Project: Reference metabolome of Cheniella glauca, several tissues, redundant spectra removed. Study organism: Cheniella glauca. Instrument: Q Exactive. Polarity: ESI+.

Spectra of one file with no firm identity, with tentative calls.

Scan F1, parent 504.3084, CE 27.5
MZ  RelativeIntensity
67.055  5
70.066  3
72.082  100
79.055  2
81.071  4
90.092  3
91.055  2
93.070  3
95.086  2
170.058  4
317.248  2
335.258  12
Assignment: Ion formula probably C25H47NO7P+.
Peak assignments: m/z 67.055 C5H7+; m/z 72.082 C4H10N+; m/z 170.058 C4H13NO4P+; m/z 335.258 C21H35O3+ loss of C4H12NO4P

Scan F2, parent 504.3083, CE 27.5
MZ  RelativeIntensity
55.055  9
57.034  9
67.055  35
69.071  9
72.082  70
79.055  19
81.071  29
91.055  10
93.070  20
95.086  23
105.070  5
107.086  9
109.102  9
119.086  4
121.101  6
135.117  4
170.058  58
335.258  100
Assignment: Tentatively CCC=CCC=CCC=CCCCCCCCC(=O)OCC(O)COP(=O)(O)OCCN(C)C or a related isomer (C25H46NO7P, [M+H]+). Likely class: Glycerophospholipids.
Ranked candidates for C25H46NO7P [M+H]+: 32% CCC=CCC=CCC=CCCCCCCCC(=O)OCC(O)COP(=O)(O)OCCN(C)C; 4% CCC=CCC=CCC=CCCCCCCCC(=O)OC(CO)COP(=O)(O)OCCN(C)C (in silico); 64% something else
Peak assignments: m/z 55.055 C4H7+; m/z 57.034 C3H5O+; m/z 67.055 C5H7+; m/z 69.071 C5H9+; m/z 72.082 C4H10N+; m/z 79.055 C6H7+; m/z 81.071 C6H9+; m/z 91.055 C7H7+; m/z 93.070 C7H9+; m/z 95.086 C7H11+; m/z 105.070 C8H9+; m/z 107.086 C8H11+; m/z 109.102 C8H13+; m/z 121.101 C9H13+; m/z 170.058 C4H13NO4P+; m/z 335.258 C21H35O3+ loss of C4H12NO4P

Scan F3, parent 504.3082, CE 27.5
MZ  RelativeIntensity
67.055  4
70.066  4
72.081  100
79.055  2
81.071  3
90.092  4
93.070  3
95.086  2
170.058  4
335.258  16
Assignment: Ion formula probably C25H47NO7P+.
Peak assignments: m/z 72.081 C4H10N+; m/z 90.092 C4H12NO+; m/z 170.058 C4H13NO4P+; m/z 335.258 C21H35O3+ loss of C4H12NO4P

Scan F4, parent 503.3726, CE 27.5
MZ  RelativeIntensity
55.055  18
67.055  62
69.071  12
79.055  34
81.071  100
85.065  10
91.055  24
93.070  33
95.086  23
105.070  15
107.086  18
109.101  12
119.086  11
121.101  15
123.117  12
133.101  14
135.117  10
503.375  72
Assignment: Ion formula probably C31H51O5+.
Peak assignments: m/z 55.055 C4H7+; m/z 67.055 C5H7+; m/z 69.071 C5H9+; m/z 79.055 C6H7+; m/z 81.071 C6H9+; m/z 85.065 C5H9O+; m/z 91.055 C7H7+; m/z 93.070 C7H9+; m/z 95.086 C7H11+; m/z 105.070 C8H9+; m/z 107.086 C8H11+; m/z 109.101 C8H13+; m/z 119.086 C9H11+; m/z 121.101 C9H13+; m/z 123.117 C9H15+; m/z 133.101 C10H13+; m/z 135.117 C10H15+; m/z 503.375 C31H51O5+ precursor

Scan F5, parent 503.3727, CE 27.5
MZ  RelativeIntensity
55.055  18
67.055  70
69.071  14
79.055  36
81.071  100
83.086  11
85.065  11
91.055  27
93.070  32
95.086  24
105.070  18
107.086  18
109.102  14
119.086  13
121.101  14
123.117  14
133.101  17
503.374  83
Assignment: Ion formula probably C31H51O5+.
Peak assignments: m/z 55.055 C4H7+; m/z 67.055 C5H7+; m/z 69.071 C5H9+; m/z 79.055 C6H7+; m/z 81.071 C6H9+; m/z 83.086 C6H11+; m/z 85.065 C5H9O+; m/z 91.055 C7H7+; m/z 93.070 C7H9+; m/z 95.086 C7H11+; m/z 105.070 C8H9+; m/z 107.086 C8H11+; m/z 109.102 C8H13+; m/z 119.086 C9H11+; m/z 121.101 C9H13+; m/z 123.117 C9H15+; m/z 133.101 C10H13+; m/z 503.374 C31H51O5+ precursor

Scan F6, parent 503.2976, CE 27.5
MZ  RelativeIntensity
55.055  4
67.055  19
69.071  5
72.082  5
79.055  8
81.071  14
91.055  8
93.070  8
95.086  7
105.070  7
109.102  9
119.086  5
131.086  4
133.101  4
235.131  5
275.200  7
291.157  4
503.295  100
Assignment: Ion C27H44NaO7+, likely [M+Na]+ of C27H44O7; structure open.
Peak assignments: m/z 55.055 C4H7+; m/z 67.055 C5H7+; m/z 69.071 C5H9+; m/z 79.055 C6H7+; m/z 81.071 C6H9+; m/z 91.055 C7H7+; m/z 93.070 C7H9+; m/z 95.086 C7H11+; m/z 105.070 C8H9+; m/z 109.102 C8H13+; m/z 119.086 C9H11+; m/z 131.086 C10H11+; m/z 133.101 C10H13+; m/z 235.131 C12H20NaO3+; m/z 275.200 C18H27O2+; m/z 291.157 C15H24NaO4+; m/z 503.295 C27H44NaO7+ precursor

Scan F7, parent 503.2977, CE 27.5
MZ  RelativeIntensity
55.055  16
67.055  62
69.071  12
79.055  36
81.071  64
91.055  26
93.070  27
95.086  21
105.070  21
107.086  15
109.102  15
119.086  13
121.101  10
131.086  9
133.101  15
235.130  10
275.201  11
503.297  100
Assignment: Ion C27H44NaO7+, likely [M+Na]+ of C27H44O7; structure open.
Peak assignments: m/z 55.055 C4H7+; m/z 67.055 C5H7+; m/z 69.071 C5H9+; m/z 79.055 C6H7+; m/z 81.071 C6H9+; m/z 91.055 C7H7+; m/z 93.070 C7H9+; m/z 95.086 C7H11+; m/z 105.070 C8H9+; m/z 107.086 C8H11+; m/z 109.102 C8H13+; m/z 119.086 C9H11+; m/z 121.101 C9H13+; m/z 131.086 C10H11+; m/z 133.101 C10H13+; m/z 235.130 C12H20NaO3+; m/z 275.201 C18H27O2+; m/z 503.297 C27H44NaO7+ precursor

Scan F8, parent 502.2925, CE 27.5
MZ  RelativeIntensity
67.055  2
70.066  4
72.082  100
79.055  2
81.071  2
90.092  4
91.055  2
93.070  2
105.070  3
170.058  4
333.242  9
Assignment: Ion formula probably C28H36N7O2+.
Ranked candidates for C28H35N7O2 [M+H]+: 24% CCC(=O)Nc1cc(Nc2nccc(-c3cn(C)c4ccccc34)n2)c(OC)cc1N(C)CCN(C)C; 76% something else
Peak assignments: m/z 72.082 C4H10N+

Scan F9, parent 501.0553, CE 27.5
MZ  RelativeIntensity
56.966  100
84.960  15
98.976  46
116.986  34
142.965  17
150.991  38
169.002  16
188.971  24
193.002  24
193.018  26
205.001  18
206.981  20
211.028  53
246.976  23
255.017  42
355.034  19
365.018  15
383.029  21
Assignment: Reads as metal adduct ion.

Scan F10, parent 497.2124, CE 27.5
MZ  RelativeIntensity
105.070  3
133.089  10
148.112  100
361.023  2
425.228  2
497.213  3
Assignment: Small ions: 148.112 C10H14N+. Formula candidates: C23H33N2O10+ 0.54.

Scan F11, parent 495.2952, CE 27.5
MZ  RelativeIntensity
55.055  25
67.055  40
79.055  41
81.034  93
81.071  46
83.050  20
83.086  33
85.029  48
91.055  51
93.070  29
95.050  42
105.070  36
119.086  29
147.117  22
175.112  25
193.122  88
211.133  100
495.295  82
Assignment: Ion formula probably C27H43O8+.
Peak assignments: m/z 55.055 C4H7+; m/z 67.055 C5H7+; m/z 79.055 C6H7+; m/z 81.034 C5H5O+; m/z 81.071 C6H9+; m/z 83.050 C5H7O+; m/z 83.086 C6H11+; m/z 85.029 C4H5O2+; m/z 91.055 C7H7+; m/z 93.070 C7H9+; m/z 95.050 C6H7O+; m/z 105.070 C8H9+; m/z 119.086 C9H11+; m/z 147.117 C11H15+; m/z 175.112 C12H15O+; m/z 193.122 C12H17O2+; m/z 211.133 C12H19O3+; m/z 495.295 C27H43O8+ precursor

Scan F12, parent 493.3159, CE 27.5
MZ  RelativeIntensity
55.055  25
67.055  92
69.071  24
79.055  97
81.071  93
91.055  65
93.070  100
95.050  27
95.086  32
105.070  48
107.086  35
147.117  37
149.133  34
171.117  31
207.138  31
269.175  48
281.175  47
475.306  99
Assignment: Mass differences fit H2O to 475.306. Small ions: 171.117 C13H15+, 149.133 C11H17+, 147.117 C11H15+, 107.086 C8H11+, 105.070 C8H9+, 95.086 C7H11+, 95.050 C6H7O+.

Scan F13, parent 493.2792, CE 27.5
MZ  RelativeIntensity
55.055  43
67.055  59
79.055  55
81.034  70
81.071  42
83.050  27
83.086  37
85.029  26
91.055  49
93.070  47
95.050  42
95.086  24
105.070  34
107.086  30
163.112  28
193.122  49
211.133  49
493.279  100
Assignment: Ion formula probably C27H41O8+.
Peak assignments: m/z 55.055 C4H7+; m/z 67.055 C5H7+; m/z 79.055 C6H7+; m/z 81.034 C5H5O+; m/z 81.071 C6H9+; m/z 83.050 C5H7O+; m/z 83.086 C6H11+; m/z 85.029 C4H5O2+; m/z 91.055 C7H7+; m/z 93.070 C7H9+; m/z 95.050 C6H7O+; m/z 95.086 C7H11+; m/z 105.070 C8H9+; m/z 107.086 C8H11+; m/z 163.112 C11H15O+; m/z 193.122 C12H17O2+; m/z 211.133 C12H19O3+; m/z 493.279 C27H41O8+ precursor

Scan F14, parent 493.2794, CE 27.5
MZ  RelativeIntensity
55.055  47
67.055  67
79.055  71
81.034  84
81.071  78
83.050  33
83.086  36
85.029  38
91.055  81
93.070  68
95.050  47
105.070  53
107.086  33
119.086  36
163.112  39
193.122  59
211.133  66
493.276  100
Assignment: Small ions: 163.112 C11H15O+, 119.086 C9H11+, 107.086 C8H11+, 105.070 C8H9+, 95.050 C6H7O+, 93.070 C7H9+.

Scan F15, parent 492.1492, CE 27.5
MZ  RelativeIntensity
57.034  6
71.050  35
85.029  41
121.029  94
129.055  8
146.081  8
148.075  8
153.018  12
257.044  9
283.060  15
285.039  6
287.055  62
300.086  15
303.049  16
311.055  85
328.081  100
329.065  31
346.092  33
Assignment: Ion C23H26NO11+, likely [M+H]+ of C23H25NO11; structure open.
Peak assignments: m/z 57.034 C3H5O+; m/z 71.050 C4H7O+; m/z 85.029 C4H5O2+; m/z 121.029 C7H5O2+; m/z 129.055 C6H9O3+; m/z 146.081 C6H12NO3+; m/z 148.075 C9H10NO+; m/z 153.018 C7H5O4+; m/z 257.044 C14H9O5+; m/z 283.060 C16H11O5+; m/z 285.039 C15H9O6+; m/z 287.055 C15H11O6+; m/z 300.086 C16H14NO5+ loss of C7H12O6; m/z 303.049 C15H11O7+ loss of C8H15NO4; m/z 311.055 C17H11O6+ loss of C6H15NO5; m/z 328.081 C17H14NO6+ loss of C6H12O5; m/z 329.065 C17H13O7+ loss of C6H13NO4; m/z 346.092 C17H16NO7+ loss of C6H10O4

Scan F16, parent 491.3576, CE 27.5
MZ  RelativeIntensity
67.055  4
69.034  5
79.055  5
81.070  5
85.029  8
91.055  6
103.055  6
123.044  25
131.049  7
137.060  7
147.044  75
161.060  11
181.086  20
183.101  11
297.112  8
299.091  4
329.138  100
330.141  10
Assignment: Small ions: 137.060 C8H9O2+, 123.044 C7H7O2+, 103.055 C8H7+.

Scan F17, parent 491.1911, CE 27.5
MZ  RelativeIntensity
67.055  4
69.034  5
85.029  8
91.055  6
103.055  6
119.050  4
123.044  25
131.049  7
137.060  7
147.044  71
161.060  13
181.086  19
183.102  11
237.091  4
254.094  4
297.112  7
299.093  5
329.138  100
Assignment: Ion C25H31O10+, likely [M+H]+ of C25H30O10; structure open.
Peak assignments: m/z 69.034 C4H5O+; m/z 85.029 C4H5O2+; m/z 91.055 C7H7+; m/z 103.055 C8H7+; m/z 123.044 C7H7O2+; m/z 131.049 C9H7O+; m/z 137.060 C8H9O2+; m/z 147.044 C9H7O2+; m/z 161.060 C10H9O2+; m/z 181.086 C10H13O3+; m/z 183.102 C10H15O3+; m/z 237.091 C16H13O2+; m/z 297.112 C18H17O4+ loss of C7H14O6; m/z 329.138 C19H21O5+ loss of C6H10O5

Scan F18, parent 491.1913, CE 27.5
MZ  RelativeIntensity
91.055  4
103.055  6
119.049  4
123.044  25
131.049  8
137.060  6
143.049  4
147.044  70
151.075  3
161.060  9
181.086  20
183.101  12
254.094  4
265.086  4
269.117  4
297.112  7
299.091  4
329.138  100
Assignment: Ion C25H31O10+, likely [M+H]+ of C25H30O10; structure open.
Peak assignments: m/z 91.055 C7H7+; m/z 103.055 C8H7+; m/z 123.044 C7H7O2+; m/z 131.049 C9H7O+; m/z 137.060 C8H9O2+; m/z 147.044 C9H7O2+; m/z 161.060 C10H9O2+; m/z 181.086 C10H13O3+; m/z 183.101 C10H15O3+; m/z 297.112 C18H17O4+ loss of C7H14O6; m/z 329.138 C19H21O5+ loss of C6H10O5

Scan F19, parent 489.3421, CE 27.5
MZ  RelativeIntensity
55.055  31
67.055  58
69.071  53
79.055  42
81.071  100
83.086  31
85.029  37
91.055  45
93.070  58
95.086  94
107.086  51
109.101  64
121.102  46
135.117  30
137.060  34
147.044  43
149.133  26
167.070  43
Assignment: Ion C26H49O8+, likely [M+H]+ of C26H48O8; structure open.
Peak assignments: m/z 55.055 C4H7+; m/z 67.055 C5H7+; m/z 69.071 C5H9+; m/z 79.055 C6H7+; m/z 81.071 C6H9+; m/z 83.086 C6H11+; m/z 85.029 C4H5O2+; m/z 91.055 C7H7+; m/z 93.070 C7H9+; m/z 95.086 C7H11+; m/z 107.086 C8H11+; m/z 109.101 C8H13+; m/z 121.102 C9H13+; m/z 135.117 C10H15+; m/z 137.060 C8H9O2+; m/z 147.044 C9H7O2+; m/z 149.133 C11H17+; m/z 167.070 C9H11O3+

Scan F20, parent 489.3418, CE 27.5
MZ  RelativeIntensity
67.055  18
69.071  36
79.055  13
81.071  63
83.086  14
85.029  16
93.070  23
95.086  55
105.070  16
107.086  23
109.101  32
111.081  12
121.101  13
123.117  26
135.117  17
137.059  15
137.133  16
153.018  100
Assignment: Ion C26H49O8+, likely [M+H]+ of C26H48O8; structure open.
Peak assignments: m/z 67.055 C5H7+; m/z 69.071 C5H9+; m/z 79.055 C6H7+; m/z 81.071 C6H9+; m/z 83.086 C6H11+; m/z 85.029 C4H5O2+; m/z 93.070 C7H9+; m/z 95.086 C7H11+; m/z 105.070 C8H9+; m/z 107.086 C8H11+; m/z 109.101 C8H13+; m/z 111.081 C7H11O+; m/z 121.101 C9H13+; m/z 123.117 C9H15+; m/z 135.117 C10H15+; m/z 137.059 C8H9O2+; m/z 137.133 C10H17+; m/z 153.018 C7H5O4+

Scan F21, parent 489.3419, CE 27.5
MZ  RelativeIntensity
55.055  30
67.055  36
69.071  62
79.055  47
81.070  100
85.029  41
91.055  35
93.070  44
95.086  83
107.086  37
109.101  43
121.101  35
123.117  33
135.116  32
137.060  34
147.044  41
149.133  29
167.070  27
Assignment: Ion C26H49O8+, likely [M+H]+ of C26H48O8; structure open.
Peak assignments: m/z 55.055 C4H7+; m/z 67.055 C5H7+; m/z 69.071 C5H9+; m/z 79.055 C6H7+; m/z 81.070 C6H9+; m/z 85.029 C4H5O2+; m/z 91.055 C7H7+; m/z 93.070 C7H9+; m/z 95.086 C7H11+; m/z 107.086 C8H11+; m/z 109.101 C8H13+; m/z 121.101 C9H13+; m/z 123.117 C9H15+; m/z 135.116 C10H15+; m/z 137.060 C8H9O2+; m/z 147.044 C9H7O2+; m/z 149.133 C11H17+; m/z 167.070 C9H11O3+

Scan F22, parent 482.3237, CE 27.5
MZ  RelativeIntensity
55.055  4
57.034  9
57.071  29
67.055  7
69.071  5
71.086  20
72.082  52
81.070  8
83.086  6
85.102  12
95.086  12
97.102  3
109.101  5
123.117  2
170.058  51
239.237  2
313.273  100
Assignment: Tentatively CCCCCCCCCCCCCC(=O)OC(COCCCC)COP(=O)(O)OCCN or a related isomer (C23H48NO7P, [M+H]+). Likely class: Glycerophospholipids.
Peak assignments: m/z 57.034 C3H5O+; m/z 57.071 C4H9+; m/z 67.055 C5H7+; m/z 69.071 C5H9+; m/z 71.086 C5H11+; m/z 72.082 C4H10N+; m/z 81.070 C6H9+; m/z 83.086 C6H11+; m/z 85.102 C6H13+; m/z 95.086 C7H11+; m/z 109.101 C8H13+; m/z 170.058 C4H13NO4P+; m/z 313.273 C19H37O3+ loss of C4H12NO4P

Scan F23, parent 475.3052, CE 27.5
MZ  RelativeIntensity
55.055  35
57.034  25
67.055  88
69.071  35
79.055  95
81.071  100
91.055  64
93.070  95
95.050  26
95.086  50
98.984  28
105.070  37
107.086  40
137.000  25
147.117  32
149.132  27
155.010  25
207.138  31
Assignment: Ion formula probably C28H43O6+.
Peak assignments: m/z 55.055 C4H7+; m/z 57.034 C3H5O+; m/z 67.055 C5H7+; m/z 69.071 C5H9+; m/z 79.055 C6H7+; m/z 81.071 C6H9+; m/z 91.055 C7H7+; m/z 93.070 C7H9+; m/z 95.050 C6H7O+; m/z 95.086 C7H11+; m/z 105.070 C8H9+; m/z 107.086 C8H11+; m/z 147.117 C11H15+; m/z 149.132 C11H17+; m/z 207.138 C13H19O2+

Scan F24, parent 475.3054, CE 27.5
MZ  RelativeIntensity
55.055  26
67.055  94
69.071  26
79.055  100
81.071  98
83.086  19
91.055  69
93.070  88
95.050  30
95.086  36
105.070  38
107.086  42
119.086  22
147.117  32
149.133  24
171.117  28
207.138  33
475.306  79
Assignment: Ion formula probably C28H43O6+.
Peak assignments: m/z 55.055 C4H7+; m/z 67.055 C5H7+; m/z 69.071 C5H9+; m/z 79.055 C6H7+; m/z 81.071 C6H9+; m/z 83.086 C6H11+; m/z 91.055 C7H7+; m/z 93.070 C7H9+; m/z 95.050 C6H7O+; m/z 95.086 C7H11+; m/z 105.070 C8H9+; m/z 107.086 C8H11+; m/z 119.086 C9H11+; m/z 147.117 C11H15+; m/z 149.133 C11H17+; m/z 171.117 C13H15+; m/z 207.138 C13H19O2+; m/z 475.306 C28H43O6+ precursor

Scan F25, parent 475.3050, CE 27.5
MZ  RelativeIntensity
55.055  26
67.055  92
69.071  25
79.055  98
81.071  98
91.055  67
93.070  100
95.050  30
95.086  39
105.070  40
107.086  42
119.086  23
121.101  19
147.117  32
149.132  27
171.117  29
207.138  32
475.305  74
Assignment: Ion formula probably C28H43O6+.
Peak assignments: m/z 55.055 C4H7+; m/z 67.055 C5H7+; m/z 69.071 C5H9+; m/z 79.055 C6H7+; m/z 81.071 C6H9+; m/z 91.055 C7H7+; m/z 93.070 C7H9+; m/z 95.050 C6H7O+; m/z 95.086 C7H11+; m/z 105.070 C8H9+; m/z 107.086 C8H11+; m/z 119.086 C9H11+; m/z 121.101 C9H13+; m/z 147.117 C11H15+; m/z 149.132 C11H17+; m/z 171.117 C13H15+; m/z 207.138 C13H19O2+; m/z 475.305 C28H43O6+ precursor
